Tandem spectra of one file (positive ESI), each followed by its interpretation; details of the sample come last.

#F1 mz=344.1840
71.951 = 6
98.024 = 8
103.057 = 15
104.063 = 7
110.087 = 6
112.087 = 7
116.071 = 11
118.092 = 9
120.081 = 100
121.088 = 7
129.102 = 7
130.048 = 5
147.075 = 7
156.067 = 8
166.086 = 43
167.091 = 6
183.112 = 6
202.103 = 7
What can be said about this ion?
Small ions: 120.081 C8H10N+, 116.071 C5H10NO2+, 98.024 C4H4NO2+. Formula: undetermined. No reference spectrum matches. Elutes at 1.0 min.

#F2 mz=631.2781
129.104 = 13
157.069 = 8
162.930 = 7
166.056 = 12
181.097 = 10 "C9H13N2O2+"
199.105 = 23 "C4H15N4O5+"
240.136 = 9
244.130 = 22
263.106 = 100
264.110 = 10
265.099 = 10
341.175 = 11
352.181 = 8
353.169 = 9 "C17H25N2O6+"
369.188 = 11
370.181 = 7
613.277 = 8
631.278 = 41 "C26H43N6O10S+ (precursor)"
Which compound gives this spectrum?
Ion C26H43N6O10S+, likely [M+H]+ of C26H42N6O10S; structure open. This scan alone may not settle the call. Estimated probability 0.74. Elutes at 2.5 min.
Ranked candidates for C26H42N6O10S [M+H]+: CS(=O)CCC(NC(=O)C1CCCN1C(=O)C(CCC(=O)O)NC(=O)C(CCCCN)NC(=O)C1CCC(=O)N1)C(=O)O (in silico) (0.17); none of these (0.83)

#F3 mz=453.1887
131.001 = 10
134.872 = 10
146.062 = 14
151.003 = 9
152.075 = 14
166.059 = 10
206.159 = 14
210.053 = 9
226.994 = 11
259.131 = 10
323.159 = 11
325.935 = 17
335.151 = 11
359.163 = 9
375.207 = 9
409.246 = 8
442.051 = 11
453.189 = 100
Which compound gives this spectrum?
Tentative composition C24H30NaO7+. Another ion of the same compound would help confirm this. Elutes at 5.8 min.

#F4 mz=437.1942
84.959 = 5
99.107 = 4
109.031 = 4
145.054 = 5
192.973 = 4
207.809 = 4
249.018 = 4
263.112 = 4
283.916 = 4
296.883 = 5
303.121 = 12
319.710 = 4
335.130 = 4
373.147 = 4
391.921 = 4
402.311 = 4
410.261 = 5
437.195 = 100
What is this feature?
Tentative composition C24H30NaO6+. Another ion of the same compound would help confirm this. Elutes at 6.1 min.

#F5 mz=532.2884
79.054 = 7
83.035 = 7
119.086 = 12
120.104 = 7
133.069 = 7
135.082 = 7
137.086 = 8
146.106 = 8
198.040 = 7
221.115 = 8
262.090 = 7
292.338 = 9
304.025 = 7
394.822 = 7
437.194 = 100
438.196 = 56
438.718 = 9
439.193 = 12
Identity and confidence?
Small ions: 119.086 C9H11+. Formula: undetermined. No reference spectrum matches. Elutes at 6.2 min.

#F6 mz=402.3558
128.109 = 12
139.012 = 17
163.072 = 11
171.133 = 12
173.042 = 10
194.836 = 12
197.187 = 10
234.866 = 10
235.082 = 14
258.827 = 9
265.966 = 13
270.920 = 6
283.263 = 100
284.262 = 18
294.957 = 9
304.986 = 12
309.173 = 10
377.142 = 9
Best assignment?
Tentative composition C23H48NO4+. This scan alone may not settle the call. Much of the strong signal is not assigned to this ion. Elutes at 7.3 min.

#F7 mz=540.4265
68.002 = 7
81.080 = 6
102.091 = 6 "C5H12NO+"
123.120 = 20
124.118 = 7
190.128 = 7
268.117 = 7 "C13H18NO5+"
283.263 = 18 "C18H35O2+"
284.266 = 8
297.242 = 7 "C18H33O3+"
308.210 = 7
325.207 = 8
329.231 = 10 "C18H33O5+"
340.320 = 100 "C21H42NO2+"
341.322 = 25
342.325 = 6
360.137 = 6
540.428 = 16 "C31H58NO6+ (precursor)"
Best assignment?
Tentative composition C31H58NO6+. Estimated probability 0.87. Elutes at 7.8 min.

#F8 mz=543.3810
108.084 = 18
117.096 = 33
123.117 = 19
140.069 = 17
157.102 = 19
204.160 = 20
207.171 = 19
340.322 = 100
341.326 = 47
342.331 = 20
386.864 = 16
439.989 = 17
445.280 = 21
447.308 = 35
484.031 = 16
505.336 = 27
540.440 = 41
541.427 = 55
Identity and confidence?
Small ions: 123.117 C9H15+. Formula: undetermined. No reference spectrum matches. Elutes at 7.9 min.

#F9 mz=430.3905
98.984 = 11
121.098 = 8
140.074 = 8
149.023 = 8
189.167 = 12
206.051 = 12
274.212 = 11
301.118 = 9
302.813 = 9
311.294 = 100 "C20H39O2+"
311.330 = 9 "C21H43O+"
311.355 = 11
312.296 = 29
312.355 = 12
325.332 = 14
375.284 = 11
413.173 = 9
428.341 = 9
Annotation?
Tentative composition C25H52NO4+. This scan alone may not settle the call. Estimated probability 0.78. Elutes at 8.0 min.

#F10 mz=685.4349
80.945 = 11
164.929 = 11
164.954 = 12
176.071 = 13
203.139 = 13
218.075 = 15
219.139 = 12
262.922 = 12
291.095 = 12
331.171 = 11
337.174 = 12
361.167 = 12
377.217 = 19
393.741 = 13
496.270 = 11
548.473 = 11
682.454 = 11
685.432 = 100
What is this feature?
Ion formula C42H63NaO4P+; adduct and structure open. Another ion of the same compound would help confirm this. Elutes at 8.1 min.

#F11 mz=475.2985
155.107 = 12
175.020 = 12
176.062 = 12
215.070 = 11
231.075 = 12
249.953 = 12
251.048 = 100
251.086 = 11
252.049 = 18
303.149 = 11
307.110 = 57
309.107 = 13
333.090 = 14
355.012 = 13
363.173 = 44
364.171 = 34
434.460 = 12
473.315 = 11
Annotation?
Tentative composition C28H44O4P+. Elutes at 8.3 min.

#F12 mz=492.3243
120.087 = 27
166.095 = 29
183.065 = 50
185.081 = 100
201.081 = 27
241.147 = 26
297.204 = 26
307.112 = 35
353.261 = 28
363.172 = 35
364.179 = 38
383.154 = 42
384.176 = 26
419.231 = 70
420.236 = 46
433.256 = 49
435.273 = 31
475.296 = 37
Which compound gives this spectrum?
Tentative composition C30H42N3O3+. This scan alone may not settle the call. Elutes at 8.4 min.

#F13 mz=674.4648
149.060 = 10 "C9H9O2+"
219.176 = 14
267.125 = 99
268.125 = 13
323.186 = 100 "C18H27O5+"
324.189 = 20
379.250 = 15
415.176 = 24
415.230 = 9 "C21H35O8+"
416.179 = 12
433.186 = 31 "C23H29O8+"
434.190 = 11
471.238 = 17
489.246 = 15 "C27H37O8+"
527.303 = 30
528.304 = 12
529.317 = 11 "C31H45O7+"
583.370 = 11
Which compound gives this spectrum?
Tentative composition C39H64NO8+. Estimated probability 0.78. Elutes at 8.6 min.

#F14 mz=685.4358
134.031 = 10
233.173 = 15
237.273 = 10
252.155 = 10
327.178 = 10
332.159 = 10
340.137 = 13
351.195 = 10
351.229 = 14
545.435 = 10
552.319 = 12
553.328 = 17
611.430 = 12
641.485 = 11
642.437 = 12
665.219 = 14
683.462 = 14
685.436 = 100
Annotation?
Ion formula C42H63NaO4P+; adduct and structure open. Another ion of the same compound would help confirm this. Elutes at 8.6 min.

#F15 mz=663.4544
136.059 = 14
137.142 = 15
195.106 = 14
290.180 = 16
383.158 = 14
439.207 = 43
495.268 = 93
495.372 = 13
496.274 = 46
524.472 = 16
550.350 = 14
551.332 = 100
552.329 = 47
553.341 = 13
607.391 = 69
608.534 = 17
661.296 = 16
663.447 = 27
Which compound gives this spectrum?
Ion formula C42H64O4P+; adduct and structure open. Elutes at 8.8 min.

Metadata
Source given for the study: Homo sapiens
Acquired on: maXis
Preparation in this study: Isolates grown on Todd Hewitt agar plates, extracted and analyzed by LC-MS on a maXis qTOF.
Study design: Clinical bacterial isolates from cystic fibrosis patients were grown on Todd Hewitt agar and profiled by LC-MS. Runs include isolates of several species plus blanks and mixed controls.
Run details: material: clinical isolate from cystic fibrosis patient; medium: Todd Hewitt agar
Study: CF Strains Todd Hewitt Agar
Tags: Cystic fibrosis, bacterial isolates
